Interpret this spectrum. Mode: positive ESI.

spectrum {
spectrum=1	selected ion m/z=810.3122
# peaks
79.0549,5% C6H7+
91.0548,10% C7H7+
95.0496,6% C6H7O+
105.0340,100% C7H5O+
118.0652,7% C8H8N+
122.0602,30% C7H8NO+
240.1022,9% C15H14NO2+
286.1073,28% C16H16NO4+
325.1443,4% C20H21O4+
}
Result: [M+H]+ of C45H47NO13; best candidate, uncertain: Taxane Ia, CC(=O)OC12COC1CC(O)C1(C)C(=O)C(=O)C3=C(C)C(OC(=O)C(O)C(NC(=O)c4ccccc4)c4ccccc4)CC(O)(C(OC(=O)c4ccccc4)C21)C3(C)C. Likely class: Prenol lipids. Estimated probability 0.54. CE 27.5.
Possible structures (probability): Taxane Ia, CC(=O)OC12COC1CC(O)C1(C)C(=O)C(=O)C3=C(C)C(OC(=O)C(O)C(NC(=O)c4ccccc4)c4ccccc4)CC(O)(C(OC(=O)c4ccccc4)C21)C3(C)C as [M+H]+, p=0.54; CC(=O)OC1C(=O)C2(C)C(O)CC3OCC3(C=O)C2C(OC(=O)c2ccccc2)C2(O)CC(OC(=O)C(O)C(NC(=O)c3ccccc3)c3ccccc3)C(C)=C1C2C as [M+H]+, p=0.10; CC(=O)OC12COC1CC(O)C1(C)C(=O)C(O)C3=C(C)C(OC(=O)C(O)C(NC(=O)c4ccccc4)c4ccccc4)C(O)C(O)(C(OC(=O)c4ccccc4)C21)C3(C)C as [M+H-H2O]+, p=0.04; other, p=0.32

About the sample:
Organism listed for the study: Taxus wallichiana var. chinensis
MS platform: Q Exactive
Dataset: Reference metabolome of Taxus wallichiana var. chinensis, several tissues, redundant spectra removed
